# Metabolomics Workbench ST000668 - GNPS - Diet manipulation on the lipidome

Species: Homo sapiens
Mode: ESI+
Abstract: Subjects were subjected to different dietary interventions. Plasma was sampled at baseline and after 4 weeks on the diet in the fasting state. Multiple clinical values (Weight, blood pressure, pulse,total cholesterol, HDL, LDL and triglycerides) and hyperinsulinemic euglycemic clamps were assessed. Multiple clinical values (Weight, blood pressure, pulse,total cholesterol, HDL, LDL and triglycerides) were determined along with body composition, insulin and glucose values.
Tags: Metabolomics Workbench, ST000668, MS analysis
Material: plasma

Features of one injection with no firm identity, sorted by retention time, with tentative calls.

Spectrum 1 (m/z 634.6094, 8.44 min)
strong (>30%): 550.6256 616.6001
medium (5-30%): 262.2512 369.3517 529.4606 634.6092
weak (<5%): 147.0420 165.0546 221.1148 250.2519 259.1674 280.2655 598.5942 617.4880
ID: C41H80NO3+; most likely C41H79NO3 as [M+H]+. No structure assigned. A better scan would help confirm this.
Annotated peaks: m/z 262.2512 C18H32N+ | m/z 550.6256 C38H80N+ (loss of C3O3) | m/z 598.5942 C41H76NO+ (loss of 2 H2O) | m/z 616.6001 C41H78NO2+ (loss of H2O) | m/z 634.6092 C41H80NO3+ (precursor)

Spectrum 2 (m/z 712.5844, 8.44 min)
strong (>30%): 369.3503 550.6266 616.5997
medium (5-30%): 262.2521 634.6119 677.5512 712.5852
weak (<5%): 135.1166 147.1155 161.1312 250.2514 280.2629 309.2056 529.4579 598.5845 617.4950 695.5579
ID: Best ion formula, uncertain: C45H78NO5+.
Possible structures for C45H77NO5 [M+H]+ (probability): CC=CCOC(=O)CC(CCCCCOC1CCC2(C)C(=CCC3C2CCC2(C)C(C(C)CCCC(C)C)CCC32)C1)OC(=O)CCCN(C)C (0.14) | CC(=O)OCC=CCC(CCCCCOC1CCC2(C)C(=CCC3C2CCC2(C)C(C(C)CCCC(C)C)CCC32)C1)OC(=O)CCCN(C)C (0.08) | other (0.78)
Annotated peaks: m/z 262.2521 C18H32N+ | m/z 369.3503 C27H45+ | m/z 677.5512 C45H73O4+ (loss of H2O + NH3) | m/z 712.5852 C45H78NO5+ (precursor)

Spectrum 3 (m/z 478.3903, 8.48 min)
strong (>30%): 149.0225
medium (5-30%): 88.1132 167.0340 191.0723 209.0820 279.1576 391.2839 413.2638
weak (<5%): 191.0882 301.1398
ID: Best ion formula, uncertain: C29H52NO4+. A better scan would help confirm this.
Annotated peaks: m/z 88.1132 C5H14N+ | m/z 149.0225 C8H5O3+ | m/z 167.0340 C8H7O4+ | m/z 209.0820 C11H13O4+ | m/z 279.1576 C16H23O4+ (loss of C13H29N) | m/z 391.2839 C24H39O4+ (loss of C5H13N)

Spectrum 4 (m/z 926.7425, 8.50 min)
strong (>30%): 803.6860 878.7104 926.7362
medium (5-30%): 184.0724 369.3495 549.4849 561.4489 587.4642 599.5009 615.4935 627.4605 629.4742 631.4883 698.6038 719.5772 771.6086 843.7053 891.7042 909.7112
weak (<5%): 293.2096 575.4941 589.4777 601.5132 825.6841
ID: Composition C55H101NNaO8+; not identified further. Another ion of the same compound would help confirm this.
Annotated peaks: m/z 184.0724 C10H11NNaO+ | m/z 627.4605 C37H64NaO6+ | m/z 909.7112 C55H98NaO8+ (loss of NH3) | m/z 926.7362 C55H101NNaO8+ (precursor)

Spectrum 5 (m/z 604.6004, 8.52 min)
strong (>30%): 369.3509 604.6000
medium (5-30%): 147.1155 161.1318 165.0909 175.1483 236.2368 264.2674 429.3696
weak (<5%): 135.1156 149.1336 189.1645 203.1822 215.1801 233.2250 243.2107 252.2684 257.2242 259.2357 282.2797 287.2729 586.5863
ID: Ranked ion formulas (unconfirmed): C40H78NO2+ (59% of fragment height). If C40H78NO2+: main product ions: 264.2674 C18H34N+, 236.2368 C16H30N+, 175.1483 C13H19+, 165.0909 C10H13O2+, 161.1318 C12H17+, 147.1155 C11H15+.

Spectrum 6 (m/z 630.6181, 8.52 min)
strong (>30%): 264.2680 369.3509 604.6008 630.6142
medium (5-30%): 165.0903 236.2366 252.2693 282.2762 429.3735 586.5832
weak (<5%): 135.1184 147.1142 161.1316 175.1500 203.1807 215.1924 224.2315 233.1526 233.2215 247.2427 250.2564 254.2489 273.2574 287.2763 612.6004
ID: Best ion formula, uncertain: C42H80NO2+.
Annotated peaks: m/z 161.1316 C12H17+ | m/z 165.0903 C10H13O2+ | m/z 236.2366 C16H30N+ | m/z 252.2693 C17H34N+ | m/z 264.2680 C18H34N+ | m/z 604.6008 C40H78NO2+ (loss of C2H2) | m/z 630.6142 C42H80NO2+ (precursor)

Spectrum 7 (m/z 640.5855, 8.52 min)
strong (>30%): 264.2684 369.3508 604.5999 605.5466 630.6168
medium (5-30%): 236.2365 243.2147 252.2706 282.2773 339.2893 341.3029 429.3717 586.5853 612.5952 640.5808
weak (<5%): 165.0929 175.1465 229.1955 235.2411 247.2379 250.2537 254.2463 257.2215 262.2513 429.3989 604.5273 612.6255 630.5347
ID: Composition C39H78NO5+; not identified further. Some main peaks are unassigned, so the spectrum may be mixed.

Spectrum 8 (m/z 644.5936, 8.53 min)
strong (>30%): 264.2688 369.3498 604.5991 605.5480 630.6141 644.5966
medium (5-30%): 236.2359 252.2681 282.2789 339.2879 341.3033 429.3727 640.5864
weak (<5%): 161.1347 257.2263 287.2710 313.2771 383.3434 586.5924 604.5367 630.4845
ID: Best ion formula, uncertain: C40H79NNaO3+.
Annotated peaks: m/z 252.2681 C17H34N+ | m/z 264.2688 C18H34N+ | m/z 282.2789 C18H36NO+ | m/z 341.3033 C21H41O3+ | m/z 429.3727 C27H50NaO2+ | m/z 644.5966 C40H79NNaO3+ (precursor)

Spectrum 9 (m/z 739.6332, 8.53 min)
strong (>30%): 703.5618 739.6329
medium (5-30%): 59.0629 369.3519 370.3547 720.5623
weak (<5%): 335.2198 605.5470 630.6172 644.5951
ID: Best ion formula, uncertain: C47H83N2O4+. Another ion of the same compound would help confirm this.

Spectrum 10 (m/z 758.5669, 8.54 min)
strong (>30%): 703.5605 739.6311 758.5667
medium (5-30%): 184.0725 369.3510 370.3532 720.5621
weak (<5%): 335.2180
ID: Best ion formula, uncertain: C42H81NO8P+.

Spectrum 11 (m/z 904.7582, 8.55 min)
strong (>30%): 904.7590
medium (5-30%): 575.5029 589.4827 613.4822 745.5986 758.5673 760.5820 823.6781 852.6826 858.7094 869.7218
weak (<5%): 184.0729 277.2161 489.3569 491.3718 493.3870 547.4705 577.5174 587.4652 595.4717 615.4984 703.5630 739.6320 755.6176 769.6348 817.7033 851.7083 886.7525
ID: Composition C55H102NO8+; not identified further. Class: Glycerolipids. A better scan would help confirm this.
Annotated peaks: m/z 277.2161 C18H29O2+ | m/z 489.3569 C30H49O5+ | m/z 547.4705 C35H63O4+ | m/z 575.5029 C37H67O4+ | m/z 587.4652 C37H63O5+ | m/z 589.4827 C37H65O5+ | m/z 615.4984 C39H67O5+ | m/z 745.5986 C46H81O7+ (loss of C9H21NO) | m/z 760.5820 C46H80O8+• | m/z 823.6781 C53H91O6+ (loss of C2H11NO2) | m/z 851.7083 C55H95O6+ (loss of 2 H2O + NH3) | m/z 869.7218 C55H97O7+ (loss of H2O + NH3) | m/z 904.7590 C55H102NO8+ (precursor)

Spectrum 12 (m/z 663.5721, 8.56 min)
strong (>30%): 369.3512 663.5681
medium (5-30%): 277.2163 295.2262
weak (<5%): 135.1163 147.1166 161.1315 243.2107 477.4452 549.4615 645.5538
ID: C45H75O3+; most likely C45H74O3 as [M+H]+. No structure assigned.
Possible structures for C45H74O3 [M+H]+ (probability): CCCCCc1oc(CCCCCCC(=O)OC2CCC3(C)C(=CCC4C3CCC3(C)C(C(C)CCCC(C)C)CCC43)C2)c(C)c1C (0.14) | other (0.86)
Annotated peaks: m/z 277.2163 C18H29O2+ | m/z 295.2262 C18H31O3+ | m/z 369.3512 C27H45+ | m/z 663.5681 C45H75O3+ (precursor)

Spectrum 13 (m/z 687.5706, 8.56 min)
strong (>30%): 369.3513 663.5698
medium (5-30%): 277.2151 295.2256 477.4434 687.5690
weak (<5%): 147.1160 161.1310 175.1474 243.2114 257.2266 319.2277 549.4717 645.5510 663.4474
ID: C47H75O3+; most likely C47H74O3 as [M+H]+. No structure assigned.
Annotated peaks: m/z 277.2151 C18H29O2+ | m/z 295.2256 C18H31O3+ | m/z 369.3513 C27H45+ | m/z 477.4434 C35H57+ | m/z 687.5690 C47H75O3+ (precursor)

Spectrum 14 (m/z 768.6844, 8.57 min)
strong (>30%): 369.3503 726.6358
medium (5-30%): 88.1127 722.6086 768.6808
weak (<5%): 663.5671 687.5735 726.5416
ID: Mass differences fit C3H6 to 726.6358. Low-mass fragments fit 88.1127 C5H14N+.

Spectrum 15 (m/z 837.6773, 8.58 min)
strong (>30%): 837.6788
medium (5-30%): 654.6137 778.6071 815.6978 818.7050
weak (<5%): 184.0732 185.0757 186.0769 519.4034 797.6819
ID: Best ion formula, uncertain: C47H95N2NaO6P+.
